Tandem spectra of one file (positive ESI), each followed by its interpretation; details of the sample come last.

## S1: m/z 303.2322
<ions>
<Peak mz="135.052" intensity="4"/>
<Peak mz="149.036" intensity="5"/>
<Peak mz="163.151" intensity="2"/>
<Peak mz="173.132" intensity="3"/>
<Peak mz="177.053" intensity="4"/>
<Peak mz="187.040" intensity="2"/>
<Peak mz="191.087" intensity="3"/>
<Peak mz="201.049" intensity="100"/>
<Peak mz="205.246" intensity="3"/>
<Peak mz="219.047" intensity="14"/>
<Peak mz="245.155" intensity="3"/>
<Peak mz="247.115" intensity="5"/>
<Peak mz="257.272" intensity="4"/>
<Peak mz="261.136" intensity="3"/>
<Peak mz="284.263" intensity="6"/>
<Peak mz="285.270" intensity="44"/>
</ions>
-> Ion formula C20H31O2+; adduct and structure open. A better scan would help confirm this. Some main peaks are unassigned, so the spectrum may be mixed. tR 22.1 min.

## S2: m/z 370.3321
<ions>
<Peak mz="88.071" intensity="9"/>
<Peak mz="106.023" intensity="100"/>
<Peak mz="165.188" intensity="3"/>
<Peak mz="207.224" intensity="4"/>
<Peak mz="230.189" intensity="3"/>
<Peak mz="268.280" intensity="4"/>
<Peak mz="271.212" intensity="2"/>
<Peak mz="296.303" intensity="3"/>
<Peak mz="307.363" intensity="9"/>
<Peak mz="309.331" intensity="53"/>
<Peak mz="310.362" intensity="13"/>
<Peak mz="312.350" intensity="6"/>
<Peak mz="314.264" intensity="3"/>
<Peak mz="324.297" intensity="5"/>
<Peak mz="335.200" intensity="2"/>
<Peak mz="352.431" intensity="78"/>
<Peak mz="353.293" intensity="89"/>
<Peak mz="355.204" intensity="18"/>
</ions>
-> Best ion formula, uncertain: C22H44NO3+. Some main peaks are unassigned, so the spectrum may be mixed. tR 22.1 min.

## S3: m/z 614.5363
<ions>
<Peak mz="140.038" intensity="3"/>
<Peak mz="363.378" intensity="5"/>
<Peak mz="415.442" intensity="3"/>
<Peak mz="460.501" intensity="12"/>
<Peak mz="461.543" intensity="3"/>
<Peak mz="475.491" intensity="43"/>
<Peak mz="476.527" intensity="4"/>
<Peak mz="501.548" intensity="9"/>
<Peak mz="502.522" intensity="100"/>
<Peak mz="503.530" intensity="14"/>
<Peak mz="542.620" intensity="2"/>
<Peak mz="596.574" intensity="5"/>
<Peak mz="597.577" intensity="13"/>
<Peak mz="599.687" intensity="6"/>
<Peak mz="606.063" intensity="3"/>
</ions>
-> Best ion formula, uncertain: C36H72NO6+. A better scan would help confirm this. tR 22.2 min.

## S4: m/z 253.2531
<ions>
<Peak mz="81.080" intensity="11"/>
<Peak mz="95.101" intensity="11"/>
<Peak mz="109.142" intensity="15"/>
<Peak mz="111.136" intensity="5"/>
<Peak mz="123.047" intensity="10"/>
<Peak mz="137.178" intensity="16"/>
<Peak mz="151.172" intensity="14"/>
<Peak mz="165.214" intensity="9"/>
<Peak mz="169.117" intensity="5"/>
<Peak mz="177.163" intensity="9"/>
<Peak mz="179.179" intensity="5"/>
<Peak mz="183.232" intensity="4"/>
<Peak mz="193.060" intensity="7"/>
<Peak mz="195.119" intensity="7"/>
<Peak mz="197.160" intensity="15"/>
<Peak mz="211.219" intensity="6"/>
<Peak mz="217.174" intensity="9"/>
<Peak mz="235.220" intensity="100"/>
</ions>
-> Ion formula C17H33O+; adduct and structure open. A better scan would help confirm this. Some main peaks are unassigned, so the spectrum may be mixed. tR 22.3 min.

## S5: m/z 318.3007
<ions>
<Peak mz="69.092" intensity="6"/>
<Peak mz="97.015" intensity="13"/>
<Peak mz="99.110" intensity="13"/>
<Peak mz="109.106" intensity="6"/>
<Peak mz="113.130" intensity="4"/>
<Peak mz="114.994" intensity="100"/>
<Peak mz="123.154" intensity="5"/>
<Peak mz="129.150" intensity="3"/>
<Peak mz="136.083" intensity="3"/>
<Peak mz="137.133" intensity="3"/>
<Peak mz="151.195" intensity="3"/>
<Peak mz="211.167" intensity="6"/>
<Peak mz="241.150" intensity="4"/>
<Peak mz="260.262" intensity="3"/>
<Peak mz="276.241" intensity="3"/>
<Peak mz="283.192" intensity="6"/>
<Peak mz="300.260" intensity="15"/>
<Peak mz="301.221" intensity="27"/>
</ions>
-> Best ion formula, uncertain: C18H40NO3+. Some main peaks are unassigned, so the spectrum may be mixed. tR 22.3 min.

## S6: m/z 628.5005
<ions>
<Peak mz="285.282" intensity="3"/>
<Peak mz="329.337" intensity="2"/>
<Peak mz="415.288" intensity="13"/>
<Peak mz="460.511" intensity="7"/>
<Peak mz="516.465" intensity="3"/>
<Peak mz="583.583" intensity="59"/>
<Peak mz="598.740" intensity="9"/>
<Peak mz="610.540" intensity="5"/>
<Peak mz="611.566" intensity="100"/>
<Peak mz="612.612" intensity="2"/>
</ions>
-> Ion formula C32H70NO10+; adduct and structure open. A better scan would help confirm this. Some main peaks are unassigned, so the spectrum may be mixed. tR 22.4 min.

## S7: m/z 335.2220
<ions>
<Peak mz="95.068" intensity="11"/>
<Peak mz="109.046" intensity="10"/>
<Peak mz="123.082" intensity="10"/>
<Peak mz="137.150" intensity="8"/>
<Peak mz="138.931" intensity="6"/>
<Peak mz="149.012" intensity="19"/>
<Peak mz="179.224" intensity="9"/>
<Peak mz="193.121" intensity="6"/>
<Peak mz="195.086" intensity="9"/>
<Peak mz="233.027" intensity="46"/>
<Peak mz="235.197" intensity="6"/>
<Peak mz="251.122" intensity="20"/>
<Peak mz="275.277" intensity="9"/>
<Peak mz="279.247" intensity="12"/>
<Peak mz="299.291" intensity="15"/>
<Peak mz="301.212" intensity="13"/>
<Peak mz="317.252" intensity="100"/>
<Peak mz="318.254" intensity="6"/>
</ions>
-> Ion formula C20H31O4+; adduct and structure open. A better scan would help confirm this. Some main peaks are unassigned, so the spectrum may be mixed. tR 22.4 min.

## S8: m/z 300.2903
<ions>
<Peak mz="95.085" intensity="11" ion="C7H11+"/>
<Peak mz="97.101" intensity="4" ion="C7H13+"/>
<Peak mz="109.101" intensity="9" ion="C8H13+"/>
<Peak mz="123.117" intensity="5" ion="C9H15+"/>
<Peak mz="137.133" intensity="2"/>
<Peak mz="221.227" intensity="2"/>
<Peak mz="239.238" intensity="10" ion="C16H31O+"/>
<Peak mz="282.280" intensity="29" ion="C18H36NO+"/>
<Peak mz="283.264" intensity="93" ion="C18H35O2+"/>
<Peak mz="300.290" intensity="100" ion="C18H38NO2+ precursor"/>
</ions>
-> [M+H]+ of C18H37NO2; probably Palmitoylethanolamide, CCCCCCCCCCCCCCCC(=O)NCCO or a near isomer. tR 22.4 min.
Candidates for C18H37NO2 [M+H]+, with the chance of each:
- Palmitoylethanolamide, CCCCCCCCCCCCCCCC(=O)NCCO (0.75)
- 2-aminoethyl hexadecanoate, CCCCCCCCCCCCCCCC(=O)OCCN (0.04)
- something else (0.21)

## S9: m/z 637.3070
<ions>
<Peak mz="337.025" intensity="7" ion="C11H15O8P2+"/>
<Peak mz="393.087" intensity="17" ion="C15H23O8P2+"/>
<Peak mz="469.119" intensity="4" ion="C21H27O8P2+"/>
<Peak mz="525.182" intensity="39" ion="C25H35O8P2+"/>
<Peak mz="526.185" intensity="3"/>
<Peak mz="581.244" intensity="100" ion="C29H43O8P2+"/>
<Peak mz="582.248" intensity="8"/>
<Peak mz="637.307" intensity="13" ion="C33H51O8P2+ precursor"/>
</ions>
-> Best ion formula, uncertain: C33H51O8P2+. tR 22.5 min.
Candidates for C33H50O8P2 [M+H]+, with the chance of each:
- CC(C)(C)c1ccc(OP2(=O)OCC3(CO2)COP(=O)(Oc2ccc(C(C)(C)C)cc2C(C)(C)C)OC3)c(C(C)(C)C)c1 (0.41)
- something else (0.59)

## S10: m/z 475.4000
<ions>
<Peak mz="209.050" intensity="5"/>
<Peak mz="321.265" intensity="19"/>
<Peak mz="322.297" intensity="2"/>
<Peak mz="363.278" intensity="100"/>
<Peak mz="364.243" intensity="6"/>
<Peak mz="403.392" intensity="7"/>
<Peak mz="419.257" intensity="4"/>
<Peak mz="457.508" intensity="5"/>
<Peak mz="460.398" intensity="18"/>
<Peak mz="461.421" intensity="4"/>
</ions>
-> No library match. Tentative formulas, best first: C28H51N4O2+, score 0.12. tR 22.5 min.

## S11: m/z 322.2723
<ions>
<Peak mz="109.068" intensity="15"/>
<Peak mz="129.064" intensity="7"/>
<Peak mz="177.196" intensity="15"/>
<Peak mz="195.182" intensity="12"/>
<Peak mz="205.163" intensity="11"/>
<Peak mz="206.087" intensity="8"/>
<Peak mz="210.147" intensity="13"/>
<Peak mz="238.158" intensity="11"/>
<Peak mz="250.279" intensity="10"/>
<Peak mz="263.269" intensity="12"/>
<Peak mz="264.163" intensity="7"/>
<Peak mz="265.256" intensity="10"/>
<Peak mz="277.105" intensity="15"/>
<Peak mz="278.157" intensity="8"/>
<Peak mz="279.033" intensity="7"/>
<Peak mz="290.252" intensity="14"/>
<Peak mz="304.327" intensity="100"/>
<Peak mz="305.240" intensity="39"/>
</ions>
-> Best ion formula, uncertain: C18H37NNaO2+. This ion alone may not settle the call. Some main peaks are unassigned, so the spectrum may be mixed. tR 22.5 min.

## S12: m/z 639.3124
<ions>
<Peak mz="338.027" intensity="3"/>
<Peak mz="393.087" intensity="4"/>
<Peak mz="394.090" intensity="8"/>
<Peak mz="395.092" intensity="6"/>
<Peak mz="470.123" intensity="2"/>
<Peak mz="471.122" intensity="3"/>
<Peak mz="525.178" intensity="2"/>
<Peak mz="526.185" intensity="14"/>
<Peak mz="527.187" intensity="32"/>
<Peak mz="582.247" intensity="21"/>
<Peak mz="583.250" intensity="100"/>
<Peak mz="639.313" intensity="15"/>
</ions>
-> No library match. Tentative formulas, best first: C34H48NaO10+, score 0.09. Neutral losses: C4H8 to 583.250. tR 22.6 min.

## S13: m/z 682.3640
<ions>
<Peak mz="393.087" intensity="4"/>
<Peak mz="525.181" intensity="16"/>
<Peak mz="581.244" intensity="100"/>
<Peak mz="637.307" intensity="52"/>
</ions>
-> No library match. Tentative formulas, best first: C31H56NO15+, score 0.75. Under C31H56NO15+: assigned ions: 637.307 C29H49O15+, 581.244 C25H41O15+, 525.181 C21H33O15+. Neutral losses: C2H7N to 637.307. tR 22.6 min.

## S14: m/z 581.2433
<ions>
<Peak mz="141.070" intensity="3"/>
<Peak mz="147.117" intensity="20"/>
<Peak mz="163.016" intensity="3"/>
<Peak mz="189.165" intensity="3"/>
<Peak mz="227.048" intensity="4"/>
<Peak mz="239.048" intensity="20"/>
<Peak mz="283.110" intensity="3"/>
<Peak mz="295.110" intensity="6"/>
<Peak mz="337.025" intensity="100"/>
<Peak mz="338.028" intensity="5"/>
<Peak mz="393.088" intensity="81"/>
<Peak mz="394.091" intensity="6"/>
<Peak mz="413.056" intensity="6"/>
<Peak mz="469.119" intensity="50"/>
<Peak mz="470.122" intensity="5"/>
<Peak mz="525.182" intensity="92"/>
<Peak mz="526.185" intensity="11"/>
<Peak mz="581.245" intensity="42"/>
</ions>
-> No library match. No confident formula. Neutral losses: C4H8 to 525.182. By mass alone: 147.117 C11H15+. tR 22.7 min.

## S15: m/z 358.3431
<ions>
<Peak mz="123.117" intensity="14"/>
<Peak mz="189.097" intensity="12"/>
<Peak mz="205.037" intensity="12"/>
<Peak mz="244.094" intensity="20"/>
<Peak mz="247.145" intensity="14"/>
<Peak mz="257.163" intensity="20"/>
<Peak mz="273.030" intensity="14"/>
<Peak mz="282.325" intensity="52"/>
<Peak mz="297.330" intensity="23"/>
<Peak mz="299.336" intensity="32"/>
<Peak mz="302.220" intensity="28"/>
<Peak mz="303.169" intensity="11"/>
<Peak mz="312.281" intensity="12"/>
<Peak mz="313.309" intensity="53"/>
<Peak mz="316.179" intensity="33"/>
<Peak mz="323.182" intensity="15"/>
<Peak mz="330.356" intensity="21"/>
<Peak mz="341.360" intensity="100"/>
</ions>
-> Best ion formula, uncertain: C20H44N3O2+. A better scan would help confirm this. Some main peaks are unassigned, so the spectrum may be mixed. tR 22.8 min.

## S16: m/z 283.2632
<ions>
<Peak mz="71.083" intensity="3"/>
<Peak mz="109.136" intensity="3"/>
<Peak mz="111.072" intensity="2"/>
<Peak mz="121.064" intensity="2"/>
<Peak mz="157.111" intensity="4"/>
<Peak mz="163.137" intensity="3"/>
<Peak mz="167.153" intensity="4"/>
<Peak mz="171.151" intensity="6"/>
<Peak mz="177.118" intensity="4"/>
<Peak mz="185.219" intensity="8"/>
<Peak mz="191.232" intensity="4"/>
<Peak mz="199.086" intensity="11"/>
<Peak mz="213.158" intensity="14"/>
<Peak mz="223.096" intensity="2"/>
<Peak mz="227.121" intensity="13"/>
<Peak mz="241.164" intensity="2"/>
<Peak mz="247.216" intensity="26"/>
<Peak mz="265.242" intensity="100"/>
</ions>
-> Best ion formula, uncertain: C18H35O2+. Some main peaks are unassigned, so the spectrum may be mixed. tR 22.8 min.

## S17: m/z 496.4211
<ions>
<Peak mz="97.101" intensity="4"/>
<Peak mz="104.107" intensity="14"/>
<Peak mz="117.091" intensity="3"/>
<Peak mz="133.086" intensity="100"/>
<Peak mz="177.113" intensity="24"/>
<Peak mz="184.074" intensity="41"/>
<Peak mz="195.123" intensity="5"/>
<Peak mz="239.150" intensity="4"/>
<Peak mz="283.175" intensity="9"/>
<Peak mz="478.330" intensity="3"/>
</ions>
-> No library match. No confident formula. By mass alone: 133.086 C6H13O3+, 104.107 C5H14NO+. Often a marker: 133.086 (polyethylene glycol unit); isomers are possible. tR 23.0 min.

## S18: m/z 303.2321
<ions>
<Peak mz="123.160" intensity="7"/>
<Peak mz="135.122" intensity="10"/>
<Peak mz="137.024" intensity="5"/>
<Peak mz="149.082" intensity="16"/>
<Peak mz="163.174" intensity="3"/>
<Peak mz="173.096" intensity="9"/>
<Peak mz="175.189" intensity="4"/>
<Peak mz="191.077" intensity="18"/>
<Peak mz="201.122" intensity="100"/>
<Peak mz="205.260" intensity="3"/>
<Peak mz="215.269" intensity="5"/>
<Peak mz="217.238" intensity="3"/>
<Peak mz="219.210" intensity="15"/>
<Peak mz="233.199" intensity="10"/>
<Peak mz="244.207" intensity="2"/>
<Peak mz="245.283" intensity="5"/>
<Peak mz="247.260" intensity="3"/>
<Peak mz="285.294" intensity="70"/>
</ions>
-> Ion formula C20H31O2+; adduct and structure open. A better scan would help confirm this. Some main peaks are unassigned, so the spectrum may be mixed. tR 23.0 min.

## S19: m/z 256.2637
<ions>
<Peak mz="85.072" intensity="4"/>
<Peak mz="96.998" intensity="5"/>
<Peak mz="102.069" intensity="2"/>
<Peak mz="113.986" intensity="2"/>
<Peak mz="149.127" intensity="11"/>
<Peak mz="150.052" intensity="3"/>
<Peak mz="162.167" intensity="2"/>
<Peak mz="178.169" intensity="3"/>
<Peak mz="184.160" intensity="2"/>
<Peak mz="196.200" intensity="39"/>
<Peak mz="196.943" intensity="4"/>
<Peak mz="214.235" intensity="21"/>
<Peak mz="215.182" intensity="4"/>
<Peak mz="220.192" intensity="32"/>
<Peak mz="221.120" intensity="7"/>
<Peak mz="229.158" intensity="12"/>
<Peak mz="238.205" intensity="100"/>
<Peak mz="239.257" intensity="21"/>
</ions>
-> Best ion formula, uncertain: C16H34NO+. A better scan would help confirm this. Some main peaks are unassigned, so the spectrum may be mixed. tR 23.1 min.

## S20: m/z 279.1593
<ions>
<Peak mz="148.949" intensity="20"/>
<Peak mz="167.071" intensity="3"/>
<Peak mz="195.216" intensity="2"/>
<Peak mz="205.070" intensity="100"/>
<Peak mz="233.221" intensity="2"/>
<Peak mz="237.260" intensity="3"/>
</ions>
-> Ion formula C16H23O4+; adduct and structure open. A better scan would help confirm this. Some main peaks are unassigned, so the spectrum may be mixed. tR 23.1 min.

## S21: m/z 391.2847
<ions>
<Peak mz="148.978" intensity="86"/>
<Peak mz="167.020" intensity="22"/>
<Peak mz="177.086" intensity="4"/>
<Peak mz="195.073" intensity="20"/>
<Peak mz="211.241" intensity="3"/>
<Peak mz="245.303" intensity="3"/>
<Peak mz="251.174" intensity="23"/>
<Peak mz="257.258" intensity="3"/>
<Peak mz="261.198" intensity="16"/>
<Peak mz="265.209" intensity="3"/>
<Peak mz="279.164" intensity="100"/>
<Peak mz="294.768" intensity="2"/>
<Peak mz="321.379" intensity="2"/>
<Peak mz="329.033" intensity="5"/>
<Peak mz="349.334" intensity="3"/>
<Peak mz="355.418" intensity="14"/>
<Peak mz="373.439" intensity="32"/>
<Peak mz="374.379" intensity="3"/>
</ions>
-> Best ion formula, uncertain: C24H39O4+. Some main peaks are unassigned, so the spectrum may be mixed. tR 23.1 min.

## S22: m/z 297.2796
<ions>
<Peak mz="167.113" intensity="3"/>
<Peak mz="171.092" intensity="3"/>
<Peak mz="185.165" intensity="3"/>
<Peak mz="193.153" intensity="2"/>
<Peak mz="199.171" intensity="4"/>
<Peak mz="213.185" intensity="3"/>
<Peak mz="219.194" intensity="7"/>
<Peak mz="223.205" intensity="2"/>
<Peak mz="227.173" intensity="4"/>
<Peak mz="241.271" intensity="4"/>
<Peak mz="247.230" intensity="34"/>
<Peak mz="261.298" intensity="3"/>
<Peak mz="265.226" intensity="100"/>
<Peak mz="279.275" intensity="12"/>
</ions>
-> Best ion formula, uncertain: C19H37O2+. Some main peaks are unassigned, so the spectrum may be mixed. tR 23.1 min.

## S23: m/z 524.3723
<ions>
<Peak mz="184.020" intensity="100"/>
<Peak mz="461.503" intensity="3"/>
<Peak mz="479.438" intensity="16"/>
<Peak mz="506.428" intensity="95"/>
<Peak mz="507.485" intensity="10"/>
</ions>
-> Best ion formula, uncertain: C26H55NO7P+. A better scan would help confirm this. Some main peaks are unassigned, so the spectrum may be mixed. tR 23.4 min.

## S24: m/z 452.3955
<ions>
<Peak mz="97.101" intensity="5" ion="C7H13+"/>
<Peak mz="111.117" intensity="4"/>
<Peak mz="116.081" intensity="4"/>
<Peak mz="133.086" intensity="100"/>
<Peak mz="151.097" intensity="4" ion="C6H15O4+"/>
<Peak mz="151.841" intensity="4"/>
<Peak mz="168.033" intensity="9"/>
<Peak mz="177.113" intensity="21"/>
<Peak mz="186.043" intensity="13"/>
<Peak mz="195.123" intensity="9" ion="C8H19O5+"/>
<Peak mz="239.150" intensity="35" ion="C10H23O6+"/>
<Peak mz="258.935" intensity="5"/>
<Peak mz="280.300" intensity="84"/>
<Peak mz="289.734" intensity="4"/>
<Peak mz="298.311" intensity="32"/>
<Peak mz="378.276" intensity="14"/>
<Peak mz="434.304" intensity="19"/>
<Peak mz="435.367" intensity="11" ion="C24H51O6+"/>
</ions>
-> [M+NH4]+ of C24H50O6; probably CCCCCCCCCCCCCCOCCOCCOCCOCCOCCO or a near isomer. Class: Organooxygen compounds. tR 23.4 min.
Candidates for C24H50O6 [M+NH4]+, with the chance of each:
- CCCCCCCCCCCCCCOCCOCCOCCOCCOCCO (0.70)
- something else (0.30)

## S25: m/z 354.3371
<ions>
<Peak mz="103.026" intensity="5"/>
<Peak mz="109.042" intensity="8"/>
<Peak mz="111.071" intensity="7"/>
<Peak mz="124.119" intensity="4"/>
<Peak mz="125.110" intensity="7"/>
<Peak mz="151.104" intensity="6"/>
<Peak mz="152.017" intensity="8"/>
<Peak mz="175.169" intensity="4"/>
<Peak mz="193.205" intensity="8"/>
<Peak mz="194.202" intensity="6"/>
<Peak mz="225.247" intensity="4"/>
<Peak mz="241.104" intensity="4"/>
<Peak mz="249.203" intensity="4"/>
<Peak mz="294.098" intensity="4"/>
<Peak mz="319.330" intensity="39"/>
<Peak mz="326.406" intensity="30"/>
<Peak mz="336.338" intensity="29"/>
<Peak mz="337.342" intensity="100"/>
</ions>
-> Ion formula C22H44NO2+; adduct and structure open. A better scan would help confirm this. Some main peaks are unassigned, so the spectrum may be mixed. tR 23.4 min.

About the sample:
Sample origin: Homo sapiens
MS platform: LTQ Orbitrap Velos
Run details: treatment: mock infection (no virus); time: 12 h; method: lipidomics LC-MS/MS, positive mode, HSS T3, LTQ Orbitrap Velos; material: primary lung fibroblasts
Project: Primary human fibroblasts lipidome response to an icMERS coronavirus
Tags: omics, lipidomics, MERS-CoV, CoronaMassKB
